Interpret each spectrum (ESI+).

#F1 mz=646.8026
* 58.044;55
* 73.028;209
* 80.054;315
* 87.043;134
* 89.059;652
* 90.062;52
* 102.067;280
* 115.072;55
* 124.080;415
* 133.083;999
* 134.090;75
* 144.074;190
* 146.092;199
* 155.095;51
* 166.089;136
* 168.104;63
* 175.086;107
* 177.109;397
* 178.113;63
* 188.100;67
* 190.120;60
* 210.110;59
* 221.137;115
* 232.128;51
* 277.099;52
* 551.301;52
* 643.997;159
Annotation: Low-mass fragments fit 89.059 C4H9O2+, 87.043 C4H7O2+, 73.028 C3H5O2+. Possible markers: 89.059 (polyethylene glycol unit). RT 299 s.

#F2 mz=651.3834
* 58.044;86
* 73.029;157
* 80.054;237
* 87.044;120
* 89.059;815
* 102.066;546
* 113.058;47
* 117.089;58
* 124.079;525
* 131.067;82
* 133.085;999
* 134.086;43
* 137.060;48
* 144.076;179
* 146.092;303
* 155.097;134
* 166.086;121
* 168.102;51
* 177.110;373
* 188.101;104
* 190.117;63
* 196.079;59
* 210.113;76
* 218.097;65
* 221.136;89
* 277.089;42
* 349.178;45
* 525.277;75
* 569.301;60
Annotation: Low-mass fragments fit 89.059 C4H9O2+, 87.044 C4H7O2+, 73.029 C3H5O2+. Possible markers: 89.059 (polyethylene glycol unit). RT 298 s.

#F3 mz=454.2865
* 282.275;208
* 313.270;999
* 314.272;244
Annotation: The ion is C21H45NO7P+. Class: Glycerophospholipids. A better scan would help confirm this. Confidence 0.95. RT 368 s.

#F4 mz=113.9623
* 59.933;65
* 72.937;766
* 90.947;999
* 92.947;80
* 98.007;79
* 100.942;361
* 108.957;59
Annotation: Likely inorganic or metal-containing ion. Confidence 0.80. RT 735 s.

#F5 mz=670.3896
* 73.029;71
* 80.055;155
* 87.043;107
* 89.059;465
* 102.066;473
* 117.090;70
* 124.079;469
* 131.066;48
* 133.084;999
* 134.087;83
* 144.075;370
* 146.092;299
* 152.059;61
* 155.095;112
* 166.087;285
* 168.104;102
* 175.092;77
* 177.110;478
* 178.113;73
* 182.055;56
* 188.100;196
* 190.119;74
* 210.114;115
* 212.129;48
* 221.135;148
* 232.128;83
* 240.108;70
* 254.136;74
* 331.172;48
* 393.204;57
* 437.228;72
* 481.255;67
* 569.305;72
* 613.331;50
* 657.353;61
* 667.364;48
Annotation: Low-mass fragments fit 89.059 C4H9O2+, 87.043 C4H7O2+, 73.029 C3H5O2+. Possible markers: 89.059 (polyethylene glycol unit). RT 298 s.

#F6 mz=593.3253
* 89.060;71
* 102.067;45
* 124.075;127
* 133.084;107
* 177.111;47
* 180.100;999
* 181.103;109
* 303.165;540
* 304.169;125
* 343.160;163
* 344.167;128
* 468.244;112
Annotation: Best ion formula, uncertain: C33H45N4O6+. A better scan would help confirm this. Confidence 0.55. RT 305 s.
Ranked candidates for C33H44N4O6 [M+H]+: Urobilinogen, CCC1=C(C)C(Cc2[nH]c(Cc3[nH]c(CC4NC(=O)C(C)=C4CC)c(C)c3CCC(=O)O)c(CCC(=O)O)c2C)NC1=O: 31%; CCC1=C(C)C(Cc2[nH]c(Cc3[nH]c(CC4NC(=O)C(CC)=C4C)c(C)c3CCC(=O)O)c(CCC(=O)O)c2C)NC1=O: 4%; not listed: 65%

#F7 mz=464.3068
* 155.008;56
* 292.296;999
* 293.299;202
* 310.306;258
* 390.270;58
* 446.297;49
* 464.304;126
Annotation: Best ion formula, uncertain: C23H47NO6P+. A better scan would help confirm this. RT 386 s.

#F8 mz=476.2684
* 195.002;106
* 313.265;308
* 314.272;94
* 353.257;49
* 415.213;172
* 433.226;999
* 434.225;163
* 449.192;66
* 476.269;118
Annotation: Best ion formula, uncertain: C21H44NNaO7P+. A better scan would help confirm this. Much of the strong signal is not assigned to this ion. RT 368 s.

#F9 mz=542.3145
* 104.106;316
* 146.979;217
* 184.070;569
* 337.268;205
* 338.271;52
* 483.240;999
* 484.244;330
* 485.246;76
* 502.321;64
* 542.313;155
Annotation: The ion is C26H50NNaO7P+. RT 362 s.

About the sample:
Source: Homo sapiens
Instrument: impact
Run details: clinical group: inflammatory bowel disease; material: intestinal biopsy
